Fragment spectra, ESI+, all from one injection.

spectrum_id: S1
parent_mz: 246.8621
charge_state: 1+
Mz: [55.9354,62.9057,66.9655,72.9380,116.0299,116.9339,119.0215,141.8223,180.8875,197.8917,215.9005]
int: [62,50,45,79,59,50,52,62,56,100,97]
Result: Likely inorganic or metal-containing ion. Eluted at 0.8 min. CE 60.

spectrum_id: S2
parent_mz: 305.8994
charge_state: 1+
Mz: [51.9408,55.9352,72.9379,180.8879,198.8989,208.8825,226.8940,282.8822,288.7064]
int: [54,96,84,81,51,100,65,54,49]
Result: Likely inorganic or metal-containing ion. Eluted at 1.0 min. CE 60.

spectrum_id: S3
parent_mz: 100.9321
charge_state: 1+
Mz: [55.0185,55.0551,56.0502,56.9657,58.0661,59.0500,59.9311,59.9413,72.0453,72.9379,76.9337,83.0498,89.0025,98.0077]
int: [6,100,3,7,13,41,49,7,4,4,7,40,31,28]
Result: No confident formula. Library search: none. Eluted at 0.7 min. CE 60.

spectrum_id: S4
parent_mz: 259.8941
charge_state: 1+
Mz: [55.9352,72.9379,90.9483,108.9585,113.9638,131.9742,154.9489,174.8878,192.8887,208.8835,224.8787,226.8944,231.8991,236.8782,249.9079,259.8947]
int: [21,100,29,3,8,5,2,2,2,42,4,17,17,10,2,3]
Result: Likely inorganic or metal-containing ion. Eluted at 0.8 min. CE 60.

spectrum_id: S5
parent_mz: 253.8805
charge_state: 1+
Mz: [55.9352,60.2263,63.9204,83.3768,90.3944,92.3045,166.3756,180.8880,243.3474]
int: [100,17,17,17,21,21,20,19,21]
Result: Likely inorganic or metal-containing ion. This scan alone may not settle the call. Eluted at 0.9 min. CE 60.

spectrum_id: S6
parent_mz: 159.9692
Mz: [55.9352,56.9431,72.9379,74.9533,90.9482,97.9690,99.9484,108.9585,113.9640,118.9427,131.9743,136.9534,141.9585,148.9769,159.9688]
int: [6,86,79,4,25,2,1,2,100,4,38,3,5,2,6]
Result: Likely inorganic or metal-containing ion. Eluted at 0.9 min. CE 60.

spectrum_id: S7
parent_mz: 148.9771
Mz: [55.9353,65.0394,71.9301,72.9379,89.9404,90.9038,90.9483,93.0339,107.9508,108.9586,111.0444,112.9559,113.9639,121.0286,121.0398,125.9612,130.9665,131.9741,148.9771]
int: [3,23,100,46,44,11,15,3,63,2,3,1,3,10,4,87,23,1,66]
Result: Likely inorganic or metal-containing ion. Eluted at 0.7 min. CE 60.

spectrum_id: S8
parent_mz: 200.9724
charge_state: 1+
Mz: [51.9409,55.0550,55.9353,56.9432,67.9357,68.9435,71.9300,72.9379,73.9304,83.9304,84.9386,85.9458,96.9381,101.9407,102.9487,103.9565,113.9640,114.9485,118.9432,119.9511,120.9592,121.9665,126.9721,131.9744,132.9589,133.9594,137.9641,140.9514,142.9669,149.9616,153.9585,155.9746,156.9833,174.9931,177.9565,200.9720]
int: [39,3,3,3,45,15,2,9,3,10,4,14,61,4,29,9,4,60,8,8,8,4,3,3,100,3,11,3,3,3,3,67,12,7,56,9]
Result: Likely inorganic or metal-containing ion. Eluted at 0.7 min. CE 60.

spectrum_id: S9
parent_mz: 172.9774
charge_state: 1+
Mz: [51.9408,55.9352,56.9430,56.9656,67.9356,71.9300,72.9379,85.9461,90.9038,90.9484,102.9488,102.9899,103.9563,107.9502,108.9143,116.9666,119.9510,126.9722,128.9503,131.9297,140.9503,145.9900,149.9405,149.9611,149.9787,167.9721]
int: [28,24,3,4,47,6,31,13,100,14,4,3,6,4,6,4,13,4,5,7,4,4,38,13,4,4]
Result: Likely inorganic or metal-containing ion. Eluted at 0.9 min. CE 60.

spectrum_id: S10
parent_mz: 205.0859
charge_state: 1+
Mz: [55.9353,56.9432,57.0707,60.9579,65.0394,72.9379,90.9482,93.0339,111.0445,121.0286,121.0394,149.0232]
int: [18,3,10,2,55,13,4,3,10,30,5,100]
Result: [M+H-H2O]+ of C12H14O4; best candidate, uncertain: Monobutyl phthalate, CCCCOC(=O)c1ccccc1C(=O)O. Likely class: Benzene and substituted derivatives. Eluted at 0.8 min. CE 60.
Possible structures for C12H14O4 [M+H-H2O]+ (probability): Monobutyl phthalate, CCCCOC(=O)c1ccccc1C(=O)O: 60% | not listed: 40%
Peaks: 149.0232: C8H5O3+ loss of C4H8 | 121.0286: C7H5O2+ loss of C5H8O | 111.0445: C6H7O2+ loss of C6H6O | 65.0394: C5H5+ | 57.0707: C4H9+

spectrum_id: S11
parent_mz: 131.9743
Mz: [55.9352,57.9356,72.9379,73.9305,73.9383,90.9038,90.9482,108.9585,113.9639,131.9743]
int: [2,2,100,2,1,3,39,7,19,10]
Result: Likely inorganic or metal-containing ion. Eluted at 0.9 min. CE 60.

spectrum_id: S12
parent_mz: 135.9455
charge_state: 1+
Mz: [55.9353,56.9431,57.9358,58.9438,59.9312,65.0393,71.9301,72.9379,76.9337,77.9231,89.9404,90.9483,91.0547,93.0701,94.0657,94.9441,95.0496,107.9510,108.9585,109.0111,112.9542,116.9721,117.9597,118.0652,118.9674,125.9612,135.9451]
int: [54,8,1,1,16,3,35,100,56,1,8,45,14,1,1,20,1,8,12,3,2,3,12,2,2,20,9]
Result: Likely inorganic or metal-containing ion. Eluted at 1.0 min. CE 60.

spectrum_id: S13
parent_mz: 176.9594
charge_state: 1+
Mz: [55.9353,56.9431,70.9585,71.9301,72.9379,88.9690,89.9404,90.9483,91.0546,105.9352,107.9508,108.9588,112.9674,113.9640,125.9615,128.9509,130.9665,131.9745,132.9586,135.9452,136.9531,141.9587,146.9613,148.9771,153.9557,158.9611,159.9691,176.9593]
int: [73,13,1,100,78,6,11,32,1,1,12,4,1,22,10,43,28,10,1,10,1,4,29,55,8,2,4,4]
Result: Likely inorganic or metal-containing ion. Eluted at 1.0 min. CE 60.

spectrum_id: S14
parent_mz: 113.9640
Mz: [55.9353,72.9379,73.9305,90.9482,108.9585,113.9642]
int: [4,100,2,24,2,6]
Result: Likely inorganic or metal-containing ion. Eluted at 0.9 min. CE 60.

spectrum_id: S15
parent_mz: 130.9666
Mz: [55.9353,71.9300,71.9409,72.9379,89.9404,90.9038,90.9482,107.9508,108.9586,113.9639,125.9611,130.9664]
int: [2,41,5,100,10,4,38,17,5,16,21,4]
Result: Likely inorganic or metal-containing ion. Eluted at 0.9 min. CE 60.

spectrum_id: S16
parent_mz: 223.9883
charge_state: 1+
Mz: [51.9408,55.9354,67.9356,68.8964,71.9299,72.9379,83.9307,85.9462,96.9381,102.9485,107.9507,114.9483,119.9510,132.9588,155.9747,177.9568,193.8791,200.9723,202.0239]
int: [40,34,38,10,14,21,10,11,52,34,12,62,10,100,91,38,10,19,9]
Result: Likely inorganic or metal-containing ion. Eluted at 0.8 min. CE 60.

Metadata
Organism: Rattus norvegicus
Instrument: Thermo Q Exactive Orbitrap
Material: feces
Dose: 0.315 g/kg body weight
Health: CCl4-induced liver fibrosis
Time: 2 weeks
Treatment: Rhododendron molle extract
Sample: sample source: RM
Data set: Bashaga Mongolian medicine anti-liver based on ' intestinal flora-tryptophan metabolism-liver axis ' Study on the mechanism of fiber action
Accession: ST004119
